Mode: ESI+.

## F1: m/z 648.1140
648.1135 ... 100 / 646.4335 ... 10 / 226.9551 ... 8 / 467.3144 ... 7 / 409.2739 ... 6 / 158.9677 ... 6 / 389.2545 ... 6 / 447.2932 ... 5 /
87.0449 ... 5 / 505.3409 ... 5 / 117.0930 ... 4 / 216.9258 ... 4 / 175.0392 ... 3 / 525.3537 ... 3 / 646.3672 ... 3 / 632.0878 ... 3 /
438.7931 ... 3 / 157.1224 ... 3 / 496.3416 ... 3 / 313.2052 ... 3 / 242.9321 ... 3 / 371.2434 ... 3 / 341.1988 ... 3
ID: Reads as inorganic or metal-containing ion. A better scan would help confirm this. Confidence 0.77. Retention time: 11.2 min.

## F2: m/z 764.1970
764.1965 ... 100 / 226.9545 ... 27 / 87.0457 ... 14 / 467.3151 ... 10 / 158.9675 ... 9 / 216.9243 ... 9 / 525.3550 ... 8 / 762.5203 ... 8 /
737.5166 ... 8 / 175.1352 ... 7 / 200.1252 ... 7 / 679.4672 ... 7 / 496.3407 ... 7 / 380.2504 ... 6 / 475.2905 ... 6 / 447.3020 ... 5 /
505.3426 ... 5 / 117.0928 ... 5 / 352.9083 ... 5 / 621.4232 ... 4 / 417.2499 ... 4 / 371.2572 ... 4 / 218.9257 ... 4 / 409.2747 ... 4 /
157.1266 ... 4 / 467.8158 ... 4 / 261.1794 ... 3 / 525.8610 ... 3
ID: Low-mass fragments fit 117.0928 C6H13O2+, 87.0457 C4H7O2+. Retention time: 11.3 min.

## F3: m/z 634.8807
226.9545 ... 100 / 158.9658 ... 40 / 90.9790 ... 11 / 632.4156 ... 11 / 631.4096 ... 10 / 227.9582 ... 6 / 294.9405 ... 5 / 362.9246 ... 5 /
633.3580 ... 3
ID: Reads as inorganic or metal-containing ion. Confidence 0.80. Retention time: 11.3 min.

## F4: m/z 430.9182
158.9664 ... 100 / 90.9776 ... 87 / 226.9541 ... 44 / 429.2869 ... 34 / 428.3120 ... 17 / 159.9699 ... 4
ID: Reads as salt cluster ion (C6H6O12Na7+). Confidence 0.84. Retention time: 11.4 min.

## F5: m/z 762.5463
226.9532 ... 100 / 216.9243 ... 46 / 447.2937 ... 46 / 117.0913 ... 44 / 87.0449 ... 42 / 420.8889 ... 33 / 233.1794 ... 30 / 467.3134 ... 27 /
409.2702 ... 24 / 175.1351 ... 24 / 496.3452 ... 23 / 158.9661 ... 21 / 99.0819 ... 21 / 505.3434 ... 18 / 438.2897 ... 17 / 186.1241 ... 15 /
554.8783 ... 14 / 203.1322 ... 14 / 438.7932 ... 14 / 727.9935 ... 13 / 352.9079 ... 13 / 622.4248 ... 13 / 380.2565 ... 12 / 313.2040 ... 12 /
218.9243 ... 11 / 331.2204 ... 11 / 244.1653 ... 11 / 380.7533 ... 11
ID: Low-mass fragments fit 99.0819 C6H11O+, 87.0449 C4H7O2+. Retention time: 11.4 min.

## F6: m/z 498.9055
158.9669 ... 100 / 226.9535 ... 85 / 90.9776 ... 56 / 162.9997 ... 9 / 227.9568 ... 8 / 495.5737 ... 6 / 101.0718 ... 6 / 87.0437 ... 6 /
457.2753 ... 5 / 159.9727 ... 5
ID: Reads as salt cluster ion (C7H3O10F6Na6+). Confidence 0.96. Retention time: 11.5 min.

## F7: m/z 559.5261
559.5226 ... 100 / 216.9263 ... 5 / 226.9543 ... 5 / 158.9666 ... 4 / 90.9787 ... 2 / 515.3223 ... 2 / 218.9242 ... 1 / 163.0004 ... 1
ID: Reads as inorganic or metal-containing ion. Confidence 0.80. Retention time: 11.6 min.

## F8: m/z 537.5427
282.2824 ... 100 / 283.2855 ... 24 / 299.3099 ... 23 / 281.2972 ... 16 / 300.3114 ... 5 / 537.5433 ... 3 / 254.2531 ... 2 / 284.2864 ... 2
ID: [M+H]+ of C34H68N2O2; a weak lead is N-[2-(hexadecanoylamino)ethyl]hexadecanamide, CCCCCCCCCCCCCCCC(=O)NCCNC(=O)CCCCCCCCCCCCCCC or something close to it. Confidence 0.54. Retention time: 11.6 min.
Ranked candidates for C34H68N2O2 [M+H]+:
0.54 N-[2-(hexadecanoylamino)ethyl]hexadecanamide, CCCCCCCCCCCCCCCC(=O)NCCNC(=O)CCCCCCCCCCCCCCC
0.46 none of these
Peak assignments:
537.5433 = C34H69N2O2+ (precursor)
282.2824 = C18H36NO+
281.2972 = C18H37N2+

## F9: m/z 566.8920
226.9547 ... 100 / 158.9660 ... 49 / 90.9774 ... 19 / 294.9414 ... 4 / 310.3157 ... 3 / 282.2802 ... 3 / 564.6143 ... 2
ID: Reads as inorganic or metal-containing ion. Confidence 0.80. Retention time: 11.8 min.

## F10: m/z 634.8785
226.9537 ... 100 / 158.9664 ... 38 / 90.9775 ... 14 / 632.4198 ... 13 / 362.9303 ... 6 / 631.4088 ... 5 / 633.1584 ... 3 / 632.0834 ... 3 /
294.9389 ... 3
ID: Reads as inorganic or metal-containing ion. Confidence 0.80. Retention time: 11.9 min.

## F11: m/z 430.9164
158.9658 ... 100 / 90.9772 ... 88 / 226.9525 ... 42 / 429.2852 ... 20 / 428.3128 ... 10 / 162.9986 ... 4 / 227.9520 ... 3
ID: Reads as salt cluster ion (C6H6O12Na7+). Confidence 0.84. Retention time: 11.9 min.

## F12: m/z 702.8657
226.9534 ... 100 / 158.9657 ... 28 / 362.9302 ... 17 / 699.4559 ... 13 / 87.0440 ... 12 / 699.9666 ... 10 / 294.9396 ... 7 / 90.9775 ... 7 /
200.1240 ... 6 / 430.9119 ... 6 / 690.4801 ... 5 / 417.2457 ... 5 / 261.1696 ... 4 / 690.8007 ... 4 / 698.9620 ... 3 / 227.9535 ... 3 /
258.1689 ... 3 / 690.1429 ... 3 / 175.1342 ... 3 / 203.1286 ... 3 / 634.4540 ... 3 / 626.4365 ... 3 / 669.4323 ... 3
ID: Reads as salt cluster ion (C7H14O21P2Na9+). Confidence 0.82. Retention time: 11.9 min.

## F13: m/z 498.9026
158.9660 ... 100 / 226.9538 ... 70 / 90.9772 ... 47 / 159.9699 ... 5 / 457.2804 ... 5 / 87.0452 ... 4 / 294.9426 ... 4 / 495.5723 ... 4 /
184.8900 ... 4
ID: Reads as salt cluster ion (C7H3O10F6Na6+). Confidence 0.96. Retention time: 12.0 min.

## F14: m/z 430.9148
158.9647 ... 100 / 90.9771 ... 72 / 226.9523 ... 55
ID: Reads as inorganic or metal-containing ion. Confidence 0.80. Retention time: 12.2 min.

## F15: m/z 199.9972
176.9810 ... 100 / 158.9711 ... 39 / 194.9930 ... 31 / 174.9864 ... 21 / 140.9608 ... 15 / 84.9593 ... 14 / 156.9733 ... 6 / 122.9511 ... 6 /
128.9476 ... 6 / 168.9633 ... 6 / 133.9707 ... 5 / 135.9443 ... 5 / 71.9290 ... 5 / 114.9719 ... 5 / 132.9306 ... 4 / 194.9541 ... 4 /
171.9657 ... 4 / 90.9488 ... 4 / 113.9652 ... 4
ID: Reads as inorganic or metal-containing ion. Confidence 0.80. Retention time: 12.4 min.

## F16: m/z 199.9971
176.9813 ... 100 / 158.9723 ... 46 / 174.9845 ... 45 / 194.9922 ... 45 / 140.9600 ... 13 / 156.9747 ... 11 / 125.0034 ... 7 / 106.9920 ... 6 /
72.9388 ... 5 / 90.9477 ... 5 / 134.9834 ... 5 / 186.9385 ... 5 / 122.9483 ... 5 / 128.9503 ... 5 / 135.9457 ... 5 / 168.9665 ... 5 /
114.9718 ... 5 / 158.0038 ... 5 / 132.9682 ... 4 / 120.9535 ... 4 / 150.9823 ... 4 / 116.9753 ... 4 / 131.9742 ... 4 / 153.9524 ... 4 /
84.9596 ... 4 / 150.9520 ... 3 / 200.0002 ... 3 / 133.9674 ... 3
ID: Reads as inorganic or metal-containing ion. Confidence 0.80. Retention time: 12.5 min.

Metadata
Source: Mus musculus
MS platform: maXis
Preparation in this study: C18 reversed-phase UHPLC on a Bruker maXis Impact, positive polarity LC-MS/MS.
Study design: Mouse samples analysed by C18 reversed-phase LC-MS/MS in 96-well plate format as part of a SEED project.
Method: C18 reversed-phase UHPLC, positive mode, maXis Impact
Title: SEED - select analysis files
Repository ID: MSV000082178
